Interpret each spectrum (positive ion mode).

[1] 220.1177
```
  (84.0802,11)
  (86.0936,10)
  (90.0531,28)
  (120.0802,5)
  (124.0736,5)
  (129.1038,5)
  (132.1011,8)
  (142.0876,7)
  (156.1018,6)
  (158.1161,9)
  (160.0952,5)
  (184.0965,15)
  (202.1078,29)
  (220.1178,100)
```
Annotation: The ion is C9H18NO5+. RT = 1.8 min

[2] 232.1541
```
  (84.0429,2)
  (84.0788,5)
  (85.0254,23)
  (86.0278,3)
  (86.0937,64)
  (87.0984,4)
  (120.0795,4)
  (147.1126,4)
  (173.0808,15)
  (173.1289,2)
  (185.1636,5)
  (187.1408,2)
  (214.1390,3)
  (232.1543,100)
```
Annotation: Best ion formula, uncertain: C11H22NO4+. RT = 1.8 min

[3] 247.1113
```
  (86.0960,8) C5H12N+
  (104.0516,53) C4H10NS+
  (116.0695,93) C5H10NO2+
  (129.0994,13)
  (130.0616,6)
  (155.0859,5)
  (184.0411,6) C8H10NO2S+ loss of C2H9NO
  (195.1081,5)
  (199.1063,9) C9H15N2O3+ loss of CH4S
  (214.1267,7)
  (215.1051,5)
  (230.0476,5)
  (230.1419,6)
  (247.1106,100) C10H19N2O3S+ precursor
```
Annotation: Ion C10H19N2O3S+, likely [M+H]+ of C10H18N2O3S; structure open. Class: Carboxylic acids and derivatives. (p = 0.75). RT = 1.8 min.
Structure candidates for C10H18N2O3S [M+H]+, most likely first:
- 38% Methionylproline, CSCCC(N)C(=O)N1CCCC1C(=O)O
- 62% not listed

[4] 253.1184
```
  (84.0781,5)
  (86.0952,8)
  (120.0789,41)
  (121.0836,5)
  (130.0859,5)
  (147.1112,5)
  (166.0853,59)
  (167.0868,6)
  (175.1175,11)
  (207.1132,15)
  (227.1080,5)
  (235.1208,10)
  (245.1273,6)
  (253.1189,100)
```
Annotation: The ion is C12H17N2O4+. A better scan would help confirm this. RT = 1.8 min

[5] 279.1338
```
  (86.0937,8)
  (114.0510,3)
  (116.0691,49)
  (117.0706,3)
  (119.0473,5)
  (136.0747,100) C8H10NO+
  (137.0795,7)
  (157.1312,4)
  (200.0691,3)
  (246.0748,5)
  (260.1499,4)
  (262.1057,4)
  (263.1015,4)
  (279.1339,75) C14H19N2O4+ precursor
```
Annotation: Ion C14H19N2O4+, likely [M+H]+ of C14H18N2O4; structure open. A better scan would help confirm this. (p = 0.87). RT = 1.8 min

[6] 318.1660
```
  (86.0938,38)
  (116.0675,27)
  (132.1019,43) C6H14NO2+
  (141.0634,26)
  (158.0917,20) C6H12N3O2+
  (159.0760,60) C6H11N2O3+
  (173.1285,23) C8H17N2O2+
  (186.0858,39) C7H12N3O3+
  (187.0723,100)
  (189.0852,18)
  (201.1250,26) C12H15N3+•
  (300.1543,21) C13H22N3O5+ loss of H2O
  (316.1862,31)
  (318.1658,37) C13H24N3O6+ precursor
```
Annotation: Ion C13H24N3O6+, likely [M+H]+ of C13H23N3O6; structure open. (p = 0.97). RT = 1.8 min

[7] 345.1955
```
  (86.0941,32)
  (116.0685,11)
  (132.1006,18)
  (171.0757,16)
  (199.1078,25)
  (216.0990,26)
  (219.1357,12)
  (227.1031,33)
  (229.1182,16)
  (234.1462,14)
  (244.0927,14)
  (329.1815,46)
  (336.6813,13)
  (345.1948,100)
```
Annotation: Small ions: 171.0757 C7H11N2O3+. No confident formula. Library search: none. RT = 1.9 min

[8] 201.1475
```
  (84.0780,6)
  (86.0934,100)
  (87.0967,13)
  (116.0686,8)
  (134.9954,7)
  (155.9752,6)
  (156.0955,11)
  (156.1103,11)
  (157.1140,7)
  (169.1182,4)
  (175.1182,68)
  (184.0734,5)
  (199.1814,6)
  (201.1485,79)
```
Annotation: Best ion formula, uncertain: C11H21O3+. May be an in-source fragment. Much of the strong signal is not assigned to this ion. RT = 1.9 min

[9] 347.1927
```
  (86.0939,32)
  (126.0528,16) C4H6N4O+•
  (132.1011,62) C6H14NO2+
  (170.0911,19) C7H12N3O2+
  (171.0765,22) C7H11N2O3+
  (216.0961,27) C8H14N3O4+
  (217.0824,22)
  (219.1344,24)
  (234.1477,14) C12H18N4O+•
  (329.1819,58) C14H25N4O5+ loss of H2O
  (330.1689,35)
  (331.1683,19)
  (345.1949,100)
  (347.1933,75) C14H27N4O6+ precursor
```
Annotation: Best ion formula, uncertain: C14H27N4O6+. (p = 0.57). RT = 1.9 min

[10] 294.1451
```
  (83.0576,14)
  (84.0417,18)
  (86.0940,24)
  (101.0690,13)
  (120.0796,97) C8H10N+
  (136.0732,10)
  (147.1116,15) C6H15N2O2+
  (166.0852,54) C9H12NO2+
  (231.1127,24) C13H15N2O2+ loss of CH5NO2
  (232.0975,21)
  (276.1345,100) C14H18N3O3+ loss of H2O
  (277.1214,64)
  (278.1179,23)
  (294.1432,21) C14H20N3O4+ precursor
```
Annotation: Ion C14H20N3O4+, likely [M+H]+ of C14H19N3O4; structure open. A better scan would help confirm this. (p = 0.75). RT = 1.9 min.
Structure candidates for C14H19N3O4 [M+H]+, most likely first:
- 12% Gln-Phe, NC(=O)CCC(N)C(=O)NC(Cc1ccccc1)C(=O)O
- 3% Phe-Gln, NC(=O)CCC(NC(=O)C(N)Cc1ccccc1)C(=O)O
- 85% not listed

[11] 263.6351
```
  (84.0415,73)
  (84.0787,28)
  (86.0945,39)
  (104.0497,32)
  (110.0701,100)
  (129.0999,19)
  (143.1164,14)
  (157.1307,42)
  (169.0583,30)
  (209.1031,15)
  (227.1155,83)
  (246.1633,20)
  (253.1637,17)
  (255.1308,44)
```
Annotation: No confident formula. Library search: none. RT = 1.9 min

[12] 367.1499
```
  (118.0634,11)
  (130.0651,19) C9H8N+
  (144.0807,17) C10H10N+
  (146.0590,28) C9H8NO+
  (188.0701,55) C11H10NO2+
  (223.1548,15) C13H21NO2+•
  (229.0973,41) C13H13N2O2+
  (251.1507,13) C14H21NO3+•
  (258.1124,12) C15H16NO3+
  (276.1228,15) C15H18NO4+ loss of C2H5NO3
  (332.1087,21)
  (349.1385,100) C17H21N2O6+ loss of H2O
  (350.1431,19)
  (367.1496,54) C17H23N2O7+ precursor
```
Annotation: Likely 1-beta-D-Glucopyranosyl-L-tryptophan, NC(Cc1cn(C2OC(CO)C(O)C(O)C2O)c2ccccc12)C(=O)O or a close isomer (C17H22N2O7, [M+H]+). (p = 0.82). RT = 1.9 min.
Structure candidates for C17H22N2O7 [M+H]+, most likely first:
- 30% Tryptophan 2-C-mannoside, NC(Cc1c(C2OC(CO)C(O)C(O)C2O)[nH]c2ccccc12)C(=O)O
- 22% 1-beta-D-Glucopyranosyl-L-tryptophan, NC(Cc1cn(C2OC(CO)C(O)C(O)C2O)c2ccccc12)C(=O)O
- 3% O=C(O)C1Cc2c([nH]c3ccccc23)C(C(O)C(O)C(O)C(O)CO)N1
- 45% not listed

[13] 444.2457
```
  (140.0705,16) C7H10NO2+
  (184.1068,13) C8H14N3O2+
  (185.0912,10) C8H13N2O3+
  (202.1176,10) C8H16N3O3+
  (203.1019,7) C8H15N2O4+
  (215.1393,100) C10H19N2O3+
  (216.1416,11)
  (217.1171,9) C9H17N2O4+
  (228.1340,27) C10H18N3O3+
  (230.1136,16) C9H16N3O4+
  (327.2048,7)
  (426.2350,17) C19H32N5O6+ loss of H2O
  (427.2249,10)
  (444.2435,47) C19H34N5O7+ precursor
```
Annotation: Best ion formula, uncertain: C19H34N5O7+. (p = 0.82). RT = 1.9 min

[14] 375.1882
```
  (84.0418,21)
  (86.0936,33)
  (132.1009,16) C6H14NO2+
  (157.0618,21)
  (171.0744,18)
  (199.0734,18) C11H9N3O+•
  (216.0977,51) C8H14N3O4+
  (226.0833,18)
  (244.0936,79)
  (245.0959,18)
  (357.1780,16)
  (358.1629,18)
  (373.2034,31)
  (375.1862,100) C15H27N4O7+ precursor
```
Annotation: Ion C15H27N4O7+, likely [M+H]+ of C15H26N4O7; structure open. A better scan would help confirm this. (p = 0.85). RT = 1.9 min

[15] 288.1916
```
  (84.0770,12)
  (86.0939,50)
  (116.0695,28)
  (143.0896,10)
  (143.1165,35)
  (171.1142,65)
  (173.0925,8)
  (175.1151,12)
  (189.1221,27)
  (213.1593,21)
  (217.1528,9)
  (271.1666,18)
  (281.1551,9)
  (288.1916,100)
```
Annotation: Ion C13H26N3O4+, likely [M+H]+ of C13H25N3O4; structure open. RT = 2.0 min

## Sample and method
Organism or sample type: Mus musculus
Mass spectrometer: maXis
Preparation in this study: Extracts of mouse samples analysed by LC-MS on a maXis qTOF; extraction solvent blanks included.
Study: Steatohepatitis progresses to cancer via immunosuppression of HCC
Tags: HCC, NAFLD, NASH
Repository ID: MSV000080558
